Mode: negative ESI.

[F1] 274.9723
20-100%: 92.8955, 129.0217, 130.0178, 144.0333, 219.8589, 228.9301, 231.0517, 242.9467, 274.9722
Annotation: Reads as inorganic or metal-containing ion. (p = 0.80). tR 16.5 min. Collision energy 40.

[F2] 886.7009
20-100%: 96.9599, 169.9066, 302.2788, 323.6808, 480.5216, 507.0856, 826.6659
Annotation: Tentative composition C50H96NO11-. Much of the strong signal is not assigned to this ion. tR 16.5 min. Collision energy 40.

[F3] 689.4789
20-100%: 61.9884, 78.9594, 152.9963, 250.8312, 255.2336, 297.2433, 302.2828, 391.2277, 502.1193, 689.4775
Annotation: Tentative composition C37H70O9P-. Class: Glycerophospholipids. (p = 0.79). tR 16.4 min. Collision energy 40.
Annotated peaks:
  689.4775: C37H70O9P- (precursor)
  391.2277: C19H36O6P-
  255.2336: C16H31O2-
  152.9963: C3H6O5P-
  78.9594: O3P-

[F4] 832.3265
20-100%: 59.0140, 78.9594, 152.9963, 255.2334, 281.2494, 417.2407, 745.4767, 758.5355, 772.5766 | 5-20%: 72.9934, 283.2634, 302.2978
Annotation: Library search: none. No confident formula. The spectrum may be mixed. tR 16.3 min. Collision energy 40.

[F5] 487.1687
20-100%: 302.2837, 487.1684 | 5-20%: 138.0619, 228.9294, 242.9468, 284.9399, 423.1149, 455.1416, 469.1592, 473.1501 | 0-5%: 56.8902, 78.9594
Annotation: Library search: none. No confident formula. Losses from the precursor: H2O to 469.1592, CH4O to 455.1416. tR 16.1 min. Collision energy 40.

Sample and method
Organism or sample type: Mus musculus
Acquired on: Thermo Q Exactive HF hybrid Orbitrap
This injection: strain: FVB129 (wild-type control for FMR1); material: anterior cingulate cortex; genotype: wild type; sample source: Anterior Cingulate Cortex; chromatography: Reversed phase; Thermo Hypersil GOLD aQ (100 x 2.1mm,1.9um); treatment: WT
Study: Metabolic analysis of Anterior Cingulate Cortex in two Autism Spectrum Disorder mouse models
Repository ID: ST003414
